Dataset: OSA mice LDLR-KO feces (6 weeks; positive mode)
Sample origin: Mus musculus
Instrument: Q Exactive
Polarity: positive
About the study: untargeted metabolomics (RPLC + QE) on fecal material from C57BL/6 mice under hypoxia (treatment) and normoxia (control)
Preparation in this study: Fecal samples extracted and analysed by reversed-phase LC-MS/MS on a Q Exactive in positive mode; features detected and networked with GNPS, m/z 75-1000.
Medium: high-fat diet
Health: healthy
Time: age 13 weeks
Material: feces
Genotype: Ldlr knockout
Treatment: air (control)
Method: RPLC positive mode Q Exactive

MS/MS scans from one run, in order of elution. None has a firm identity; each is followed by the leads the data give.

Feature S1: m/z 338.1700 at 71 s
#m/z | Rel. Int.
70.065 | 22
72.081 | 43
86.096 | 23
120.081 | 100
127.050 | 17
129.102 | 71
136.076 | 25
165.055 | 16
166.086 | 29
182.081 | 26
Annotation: Peaks explained: 182.081 C9H12NO3+, 166.086 C9H12NO2+, 136.076 C8H10NO+, 129.102 C6H13N2O+, 120.081 C8H10N+, 72.081 C4H10N+. [M+H]+ of C16H23N3O5; a weak lead is Thr-Ala-Phe, CC(NC(=O)C(N)C(C)O)C(=O)NC(Cc1ccccc1)C(=O)O or something close to it. (p = 0.51)

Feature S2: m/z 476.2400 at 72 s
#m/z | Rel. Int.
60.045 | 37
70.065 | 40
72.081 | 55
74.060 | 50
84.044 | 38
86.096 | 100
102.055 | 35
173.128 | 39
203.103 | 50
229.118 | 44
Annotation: Fragments with one fitting formula: 86.096 C5H12N+, 84.044 C4H6NO+, 74.060 C3H8NO+, 72.081 C4H10N+, 70.065 C4H8N+. Possible markers: 86.096 (leucine or isoleucine immonium), 84.044 (glutamate or glutamine fragment), 70.065 (proline immonium).

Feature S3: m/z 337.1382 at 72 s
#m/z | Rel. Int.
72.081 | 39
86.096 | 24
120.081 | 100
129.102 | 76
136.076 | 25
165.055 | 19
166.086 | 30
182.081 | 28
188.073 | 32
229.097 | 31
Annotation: Fragments with one fitting formula: 120.081 C8H10N+, 86.096 C5H12N+, 72.081 C4H10N+. Possible markers: 120.081 (phenylalanine immonium), 86.096 (leucine or isoleucine immonium).

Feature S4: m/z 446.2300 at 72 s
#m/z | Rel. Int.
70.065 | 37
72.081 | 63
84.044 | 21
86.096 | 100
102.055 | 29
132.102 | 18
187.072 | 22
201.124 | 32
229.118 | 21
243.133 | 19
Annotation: Fragments with one fitting formula: 102.055 C4H8NO2+, 86.096 C5H12N+, 84.044 C4H6NO+, 72.081 C4H10N+, 70.065 C4H8N+. Possible markers: 86.096 (leucine or isoleucine immonium), 84.044 (glutamate or glutamine fragment), 70.065 (proline immonium).

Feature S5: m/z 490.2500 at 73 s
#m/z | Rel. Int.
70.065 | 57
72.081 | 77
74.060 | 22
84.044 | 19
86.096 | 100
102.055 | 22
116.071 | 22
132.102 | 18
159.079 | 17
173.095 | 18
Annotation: Fragments with one fitting formula: 116.071 C5H10NO2+, 102.055 C4H8NO2+, 86.096 C5H12N+, 72.081 C4H10N+, 70.065 C4H8N+. Possible markers: 86.096 (leucine or isoleucine immonium), 70.065 (proline immonium).

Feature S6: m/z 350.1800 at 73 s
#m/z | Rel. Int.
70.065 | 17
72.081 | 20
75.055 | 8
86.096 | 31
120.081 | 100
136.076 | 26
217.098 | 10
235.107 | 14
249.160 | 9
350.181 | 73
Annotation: Fragment formulas: 136.076 C8H10NO+, 120.081 C8H10N+, 86.096 C5H12N+. Tentative composition C15H28NO8+. (p = 0.64)

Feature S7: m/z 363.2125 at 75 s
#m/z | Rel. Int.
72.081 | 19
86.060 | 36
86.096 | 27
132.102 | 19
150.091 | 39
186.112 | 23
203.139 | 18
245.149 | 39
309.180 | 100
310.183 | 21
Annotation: Fragment formulas: 309.180 C16H25N2O4+, 245.149 C11H21N2O4+, 186.112 C9H16NO3+, 150.091 C9H12NO+, 86.096 C5H12N+, 86.060 C4H8NO+. Likely formula C16H30N2O7 ([M+H]+, ion C16H31N2O7+). (p = 0.85)

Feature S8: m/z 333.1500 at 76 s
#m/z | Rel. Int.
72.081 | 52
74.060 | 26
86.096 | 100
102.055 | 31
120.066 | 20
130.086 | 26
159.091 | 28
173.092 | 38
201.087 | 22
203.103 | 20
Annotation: Fragments with one fitting formula: 120.066 C4H10NO3+, 102.055 C4H8NO2+, 86.096 C5H12N+, 74.060 C3H8NO+, 72.081 C4H10N+. Possible markers: 86.096 (leucine or isoleucine immonium).
